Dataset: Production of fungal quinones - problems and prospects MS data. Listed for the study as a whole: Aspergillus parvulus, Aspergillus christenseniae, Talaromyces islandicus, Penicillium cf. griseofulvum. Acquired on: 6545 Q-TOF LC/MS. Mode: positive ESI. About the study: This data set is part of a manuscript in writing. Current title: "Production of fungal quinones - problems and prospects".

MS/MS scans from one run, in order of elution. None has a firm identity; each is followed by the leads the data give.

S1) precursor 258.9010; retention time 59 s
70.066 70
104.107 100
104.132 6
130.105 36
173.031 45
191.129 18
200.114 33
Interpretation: Unassigned.

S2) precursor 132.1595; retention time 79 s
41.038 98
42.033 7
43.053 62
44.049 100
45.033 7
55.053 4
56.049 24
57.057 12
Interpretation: No confident match or formula.

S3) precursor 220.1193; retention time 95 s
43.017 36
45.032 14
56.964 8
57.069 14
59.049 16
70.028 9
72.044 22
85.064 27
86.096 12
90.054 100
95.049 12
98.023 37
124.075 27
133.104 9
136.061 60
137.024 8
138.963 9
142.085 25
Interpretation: Likely pantothenic acid, CC(C)(CO)C(O)C(=O)NCCC(=O)O (C9H17NO5, [M+H]+).
Peak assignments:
  142.085 C7H12NO2+ (loss of C2H6O3)
  124.075 C7H10NO+ (loss of C2H8O4)
  98.023 C4H4NO2+
  95.049 C6H7O+
  90.054 C3H8NO2+
  86.096 C5H12N+
  85.064 C5H9O+
  72.044 C3H6NO+
  70.028 C3H4NO+
  59.049 C3H7O+
  57.069 C4H9+
  43.017 C2H3O+
Ranked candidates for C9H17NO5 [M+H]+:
  pantothenic acid, CC(C)(CO)C(O)C(=O)NCCC(=O)O 83%
  other 17%

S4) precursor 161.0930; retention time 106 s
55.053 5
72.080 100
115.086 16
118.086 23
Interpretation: Likely N-carbamoyl-valine, CC(C)C(NC(N)=O)C(=O)O (C6H12N2O3, [M+H]+). Likely class: Carboxylic acids and derivatives.
Peak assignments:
  118.086 C5H12NO2+ (loss of HNCO)
  115.086 C5H11N2O+ (loss of CH2O2)
  72.080 C4H10N+ valine immonium
  55.053 C4H7+
Ranked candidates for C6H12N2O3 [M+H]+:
  N-carbamoyl-valine, CC(C)C(NC(N)=O)C(=O)O 80%
  other 20%

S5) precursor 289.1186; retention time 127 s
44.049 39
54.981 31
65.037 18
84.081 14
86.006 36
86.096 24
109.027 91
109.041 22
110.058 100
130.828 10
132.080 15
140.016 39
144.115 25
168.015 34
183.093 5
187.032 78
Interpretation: C13H18N2NaO4+; most likely C13H18N2O4 as [M+Na]+. No structure assigned. Another ion of the same compound would help confirm this.
Peak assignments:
  168.015 C6H4N2O4+•
  132.080 C9H10N+
  110.058 C4H9NNaO+
  109.027 C6H5O2+
  86.096 C5H12N+
  84.081 C5H10N+
  44.049 C2H6N+

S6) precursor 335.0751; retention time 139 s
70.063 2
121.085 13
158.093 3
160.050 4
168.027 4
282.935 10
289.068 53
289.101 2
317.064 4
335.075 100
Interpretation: Best ion formula, uncertain: C14H16NaO8+.
Peak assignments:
  335.075 C14H16NaO8+ precursor
  317.064 C14H14NaO7+ (loss of H2O)
  289.068 C13H14NaO6+ (loss of CH2O2)

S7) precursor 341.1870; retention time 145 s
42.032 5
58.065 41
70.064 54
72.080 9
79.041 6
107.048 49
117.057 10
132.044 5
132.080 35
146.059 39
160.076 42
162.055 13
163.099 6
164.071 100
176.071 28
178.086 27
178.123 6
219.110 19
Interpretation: Ranked ion formulas (unconfirmed): C20H25N2O3+, score 0.68. Top candidate: [M+H]+ of C20H24N2O3. Under C20H25N2O3+: fragments: 178.123 C11H16NO+, 178.086 C10H12NO2+, 176.071 C10H10NO2+, 164.071 C9H10NO2+, 162.055 C9H8NO2+, 160.076 C10H10NO+, 146.059 C9H8NO+, 132.080 C9H10N+, 132.044 C8H6NO+, 107.048 C7H7O+, 72.080 C4H10N+, 70.064 C4H8N+, 58.065 C3H8N+.

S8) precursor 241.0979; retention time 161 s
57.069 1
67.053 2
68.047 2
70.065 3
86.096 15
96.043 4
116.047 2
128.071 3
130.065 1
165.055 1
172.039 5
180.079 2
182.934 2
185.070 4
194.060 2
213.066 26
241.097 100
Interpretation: Best ion formula, uncertain: C14H13N2O2+.
Peak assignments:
  241.097 C14H13N2O2+ precursor
  213.066 C12H9N2O2+ (loss of C2H4)
  194.060 C13H8NO+ (loss of CH5NO)
  185.070 C11H9N2O+ (loss of C3H4O)
  180.079 C13H10N+ (loss of CH3NO2)
  172.039 C10H6NO2+ (loss of C4H7N)
  130.065 C9H8N+
  96.043 C5H6NO+
  70.065 C4H8N+
  67.053 C5H7+
